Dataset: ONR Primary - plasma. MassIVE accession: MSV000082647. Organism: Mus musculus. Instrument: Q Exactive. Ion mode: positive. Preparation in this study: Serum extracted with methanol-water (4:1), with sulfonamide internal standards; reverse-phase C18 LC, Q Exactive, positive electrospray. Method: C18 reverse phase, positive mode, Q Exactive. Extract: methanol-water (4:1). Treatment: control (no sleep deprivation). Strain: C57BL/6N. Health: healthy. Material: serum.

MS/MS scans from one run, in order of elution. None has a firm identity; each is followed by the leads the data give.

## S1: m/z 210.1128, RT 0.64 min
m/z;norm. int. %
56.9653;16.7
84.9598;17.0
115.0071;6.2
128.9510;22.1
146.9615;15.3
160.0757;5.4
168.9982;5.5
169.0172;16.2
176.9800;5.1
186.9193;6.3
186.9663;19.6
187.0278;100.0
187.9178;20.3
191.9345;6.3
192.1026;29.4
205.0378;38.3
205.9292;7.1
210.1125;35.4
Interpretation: Tentative composition C11H16NO3+. This scan alone may not settle the call. Much of the strong signal is not assigned to this ion.

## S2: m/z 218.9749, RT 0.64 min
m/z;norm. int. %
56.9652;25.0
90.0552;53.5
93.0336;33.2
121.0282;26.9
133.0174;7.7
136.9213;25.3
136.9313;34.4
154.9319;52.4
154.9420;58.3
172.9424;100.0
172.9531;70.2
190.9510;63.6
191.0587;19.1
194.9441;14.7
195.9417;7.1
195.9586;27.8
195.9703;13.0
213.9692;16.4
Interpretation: Reads as inorganic or metal-containing ion. Confidence 0.80.

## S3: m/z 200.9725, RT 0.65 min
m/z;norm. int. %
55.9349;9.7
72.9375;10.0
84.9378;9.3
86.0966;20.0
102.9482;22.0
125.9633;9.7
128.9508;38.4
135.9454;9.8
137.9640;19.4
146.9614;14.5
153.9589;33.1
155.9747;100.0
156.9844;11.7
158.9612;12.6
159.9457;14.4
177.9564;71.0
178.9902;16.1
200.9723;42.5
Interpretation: Reads as inorganic or metal-containing ion. Confidence 0.80.

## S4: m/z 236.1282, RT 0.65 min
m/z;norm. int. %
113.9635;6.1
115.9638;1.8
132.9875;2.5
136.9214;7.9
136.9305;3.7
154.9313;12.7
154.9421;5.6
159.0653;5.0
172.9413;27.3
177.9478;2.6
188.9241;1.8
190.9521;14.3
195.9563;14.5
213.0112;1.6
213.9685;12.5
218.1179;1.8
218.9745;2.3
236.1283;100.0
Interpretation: Reads as inorganic or metal-containing ion. Confidence 0.80.

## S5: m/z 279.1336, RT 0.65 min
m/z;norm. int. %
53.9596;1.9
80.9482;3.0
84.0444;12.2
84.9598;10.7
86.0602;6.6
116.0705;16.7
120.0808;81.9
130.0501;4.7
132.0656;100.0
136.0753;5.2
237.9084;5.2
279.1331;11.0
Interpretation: [M+H]+ of C14H18N2O4; a weak lead is NC(Cc1ccccc1)C(=O)N1CC(O)CC1C(=O)O or something close to it. Likely class: Carboxylic acids and derivatives. Confidence 0.60.
Assigned peaks: m/z 84.0444 C4H6NO+; m/z 86.0602 C4H8NO+; m/z 116.0705 C5H10NO2+; m/z 120.0808 C8H10N+; m/z 130.0501 C5H8NO3+; m/z 132.0656 C5H10NO3+; m/z 136.0753 C8H10NO+; m/z 279.1331 C14H19N2O4+ precursor
Ranked candidates for C14H18N2O4 [M+H]+: NC(Cc1ccccc1)C(=O)N1CC(O)CC1C(=O)O 0.60; none of these 0.40

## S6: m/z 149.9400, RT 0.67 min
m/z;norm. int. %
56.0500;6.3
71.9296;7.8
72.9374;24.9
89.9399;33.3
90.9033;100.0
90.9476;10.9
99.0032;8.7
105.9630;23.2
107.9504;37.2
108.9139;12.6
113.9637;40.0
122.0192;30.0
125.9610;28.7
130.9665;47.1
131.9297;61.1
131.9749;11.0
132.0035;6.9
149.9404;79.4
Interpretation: Reads as inorganic or metal-containing ion. Confidence 0.80.

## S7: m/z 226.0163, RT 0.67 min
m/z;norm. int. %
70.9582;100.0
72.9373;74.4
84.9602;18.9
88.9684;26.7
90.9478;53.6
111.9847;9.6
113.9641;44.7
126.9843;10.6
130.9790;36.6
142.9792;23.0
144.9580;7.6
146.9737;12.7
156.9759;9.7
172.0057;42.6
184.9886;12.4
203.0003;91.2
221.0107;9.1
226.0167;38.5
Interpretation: Reads as inorganic or metal-containing ion. Confidence 0.80.

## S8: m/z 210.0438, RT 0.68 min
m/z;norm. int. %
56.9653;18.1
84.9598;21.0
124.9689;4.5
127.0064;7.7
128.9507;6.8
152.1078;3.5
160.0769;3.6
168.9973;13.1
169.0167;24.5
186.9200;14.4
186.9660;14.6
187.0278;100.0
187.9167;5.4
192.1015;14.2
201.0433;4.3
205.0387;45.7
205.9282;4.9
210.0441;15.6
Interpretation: Likely calcium adduct ion: CaC8H12NO3+. Confidence 0.70.

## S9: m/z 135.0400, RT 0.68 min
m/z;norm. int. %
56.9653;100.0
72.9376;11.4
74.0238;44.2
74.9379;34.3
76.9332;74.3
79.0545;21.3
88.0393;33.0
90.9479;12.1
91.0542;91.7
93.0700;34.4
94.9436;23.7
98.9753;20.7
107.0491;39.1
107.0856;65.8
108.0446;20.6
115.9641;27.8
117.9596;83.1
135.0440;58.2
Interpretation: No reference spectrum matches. No confident formula. By mass alone: 88.0393 C3H6NO2+, 79.0545 C6H7+, 74.0238 C2H4NO2+.

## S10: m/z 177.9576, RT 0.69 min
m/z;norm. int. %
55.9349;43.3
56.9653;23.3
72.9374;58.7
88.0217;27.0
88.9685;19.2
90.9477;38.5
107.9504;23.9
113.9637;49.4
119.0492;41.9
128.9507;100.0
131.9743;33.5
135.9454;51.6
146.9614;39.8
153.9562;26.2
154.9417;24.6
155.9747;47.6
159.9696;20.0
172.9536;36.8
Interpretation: Reads as inorganic or metal-containing ion. Confidence 0.80.

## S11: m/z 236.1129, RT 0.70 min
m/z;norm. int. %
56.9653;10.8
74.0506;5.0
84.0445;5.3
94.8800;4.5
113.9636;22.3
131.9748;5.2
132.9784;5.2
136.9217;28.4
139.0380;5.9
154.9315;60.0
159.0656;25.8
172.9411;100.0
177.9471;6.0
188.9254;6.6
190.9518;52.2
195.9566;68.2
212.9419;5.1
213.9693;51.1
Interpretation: Reads as inorganic or metal-containing ion. Confidence 0.80.

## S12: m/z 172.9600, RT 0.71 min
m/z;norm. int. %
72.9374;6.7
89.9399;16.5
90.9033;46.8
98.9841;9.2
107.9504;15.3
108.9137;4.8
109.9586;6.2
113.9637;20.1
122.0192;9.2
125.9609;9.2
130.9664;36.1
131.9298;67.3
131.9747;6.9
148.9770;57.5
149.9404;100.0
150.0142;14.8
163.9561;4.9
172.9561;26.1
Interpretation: Reads as inorganic or metal-containing ion. Confidence 0.80.

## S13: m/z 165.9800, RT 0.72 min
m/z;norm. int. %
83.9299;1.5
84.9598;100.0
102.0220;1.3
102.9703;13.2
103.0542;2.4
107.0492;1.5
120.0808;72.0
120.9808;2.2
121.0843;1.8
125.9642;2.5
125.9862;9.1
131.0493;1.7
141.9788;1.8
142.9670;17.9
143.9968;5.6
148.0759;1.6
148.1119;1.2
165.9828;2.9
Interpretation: Reads as inorganic or metal-containing ion. Confidence 0.80.

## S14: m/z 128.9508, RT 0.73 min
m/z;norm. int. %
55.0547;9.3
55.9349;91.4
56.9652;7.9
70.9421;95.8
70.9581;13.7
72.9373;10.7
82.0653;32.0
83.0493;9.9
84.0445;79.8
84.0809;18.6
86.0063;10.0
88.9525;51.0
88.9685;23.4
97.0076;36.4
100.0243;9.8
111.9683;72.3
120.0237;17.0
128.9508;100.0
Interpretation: Reads as inorganic or metal-containing ion. Confidence 0.80.

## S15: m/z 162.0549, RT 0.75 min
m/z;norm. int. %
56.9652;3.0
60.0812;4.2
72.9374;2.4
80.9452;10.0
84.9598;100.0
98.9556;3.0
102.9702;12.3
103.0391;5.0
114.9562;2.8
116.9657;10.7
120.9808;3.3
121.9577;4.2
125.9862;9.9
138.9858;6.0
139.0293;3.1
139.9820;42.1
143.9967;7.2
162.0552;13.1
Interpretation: Reads as metal adduct ion. Confidence 0.53.

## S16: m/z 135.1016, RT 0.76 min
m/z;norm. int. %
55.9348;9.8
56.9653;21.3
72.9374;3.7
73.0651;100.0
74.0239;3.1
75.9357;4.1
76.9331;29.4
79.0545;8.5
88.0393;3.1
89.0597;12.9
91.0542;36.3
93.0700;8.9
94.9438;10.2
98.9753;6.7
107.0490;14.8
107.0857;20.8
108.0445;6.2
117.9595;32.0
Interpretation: [M+H]+ of C6H14O3, probably 2-(2-Ethoxyethoxy)ethanol, CCOCCOCCO.

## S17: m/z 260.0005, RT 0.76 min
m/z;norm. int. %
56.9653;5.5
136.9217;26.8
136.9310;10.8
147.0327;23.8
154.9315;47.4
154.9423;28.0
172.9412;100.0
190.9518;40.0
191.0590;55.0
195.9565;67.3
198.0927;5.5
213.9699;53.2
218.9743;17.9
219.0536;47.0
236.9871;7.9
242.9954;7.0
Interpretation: Reads as inorganic or metal-containing ion. Confidence 0.80.

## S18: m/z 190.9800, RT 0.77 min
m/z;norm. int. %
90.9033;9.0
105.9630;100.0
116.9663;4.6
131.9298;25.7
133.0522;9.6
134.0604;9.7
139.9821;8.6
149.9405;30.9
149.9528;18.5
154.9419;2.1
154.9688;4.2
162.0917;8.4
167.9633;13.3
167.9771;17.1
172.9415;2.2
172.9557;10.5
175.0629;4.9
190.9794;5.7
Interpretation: Reads as inorganic or metal-containing ion. Confidence 0.80.

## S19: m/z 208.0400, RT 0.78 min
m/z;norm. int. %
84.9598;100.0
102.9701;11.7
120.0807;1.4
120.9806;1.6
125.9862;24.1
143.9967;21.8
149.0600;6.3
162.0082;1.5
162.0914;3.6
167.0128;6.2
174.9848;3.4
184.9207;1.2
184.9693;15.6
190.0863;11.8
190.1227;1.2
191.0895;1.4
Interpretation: Likely calcium adduct ion: CaC7H10N3O2+. Confidence 0.66.

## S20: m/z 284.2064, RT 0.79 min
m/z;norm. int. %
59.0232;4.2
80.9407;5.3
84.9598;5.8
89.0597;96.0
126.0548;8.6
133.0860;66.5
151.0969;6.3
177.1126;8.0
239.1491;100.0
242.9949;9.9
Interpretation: Tentatively 3,6,9,12,15-Pentaoxaheptadecan-1-ol, CCOCCOCCOCCOCCOCCO (C12H26O6, [M+NH4]+). Confidence 0.54.
Assigned peaks: m/z 89.0597 C4H9O2+; m/z 133.0860 C6H13O3+; m/z 151.0969 C6H15O4+; m/z 239.1491 C10H23O6+ (C2H7N lost)
Ranked candidates for C12H26O6 [M+NH4]+: 3,6,9,12,15-Pentaoxaheptadecan-1-ol, CCOCCOCCOCCOCCOCCO 0.54; none of these 0.46

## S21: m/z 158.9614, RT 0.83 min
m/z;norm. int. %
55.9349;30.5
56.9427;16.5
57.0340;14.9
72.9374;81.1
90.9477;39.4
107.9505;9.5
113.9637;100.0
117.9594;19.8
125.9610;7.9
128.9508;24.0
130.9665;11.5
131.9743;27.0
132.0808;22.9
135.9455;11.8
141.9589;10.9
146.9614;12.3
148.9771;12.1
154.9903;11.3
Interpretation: Reads as inorganic or metal-containing ion. Confidence 0.80.

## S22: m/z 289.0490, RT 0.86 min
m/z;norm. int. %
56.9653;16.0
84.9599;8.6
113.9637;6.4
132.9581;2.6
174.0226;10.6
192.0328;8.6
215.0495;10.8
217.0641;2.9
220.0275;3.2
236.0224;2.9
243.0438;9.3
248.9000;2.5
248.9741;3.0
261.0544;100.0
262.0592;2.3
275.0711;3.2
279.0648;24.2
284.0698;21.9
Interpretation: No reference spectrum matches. Candidate ion formulas, none certain: C10H13N2O6S+ (50% of fragment height). Mass differences fit CO to 261.0544, C2H2O3 to 215.0495.

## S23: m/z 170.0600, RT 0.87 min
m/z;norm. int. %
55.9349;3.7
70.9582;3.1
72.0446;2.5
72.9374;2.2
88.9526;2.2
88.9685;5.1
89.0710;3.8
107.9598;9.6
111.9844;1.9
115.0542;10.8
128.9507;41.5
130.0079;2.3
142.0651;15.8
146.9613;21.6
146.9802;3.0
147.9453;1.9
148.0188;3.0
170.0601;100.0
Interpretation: Ion formula C11H8NO+; adduct and structure open.

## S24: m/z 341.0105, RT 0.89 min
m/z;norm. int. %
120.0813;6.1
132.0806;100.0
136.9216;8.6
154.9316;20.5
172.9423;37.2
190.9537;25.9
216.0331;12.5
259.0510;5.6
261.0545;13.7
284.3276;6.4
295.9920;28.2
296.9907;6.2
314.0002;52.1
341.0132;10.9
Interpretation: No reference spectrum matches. Candidate ion formulas, none certain: C12H10ClN4O4S+ (64% of fragment height). Mass differences fit HCN to 314.0002, SO3 to 261.0545. By mass alone: 132.0806 C9H10N+, 120.0813 C8H10N+.

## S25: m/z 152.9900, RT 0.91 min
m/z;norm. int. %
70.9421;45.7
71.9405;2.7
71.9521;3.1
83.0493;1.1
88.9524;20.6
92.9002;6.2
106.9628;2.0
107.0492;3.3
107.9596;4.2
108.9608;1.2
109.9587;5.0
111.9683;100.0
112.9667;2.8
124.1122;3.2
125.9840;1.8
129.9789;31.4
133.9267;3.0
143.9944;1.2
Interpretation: Reads as inorganic or metal-containing ion. Confidence 0.80.
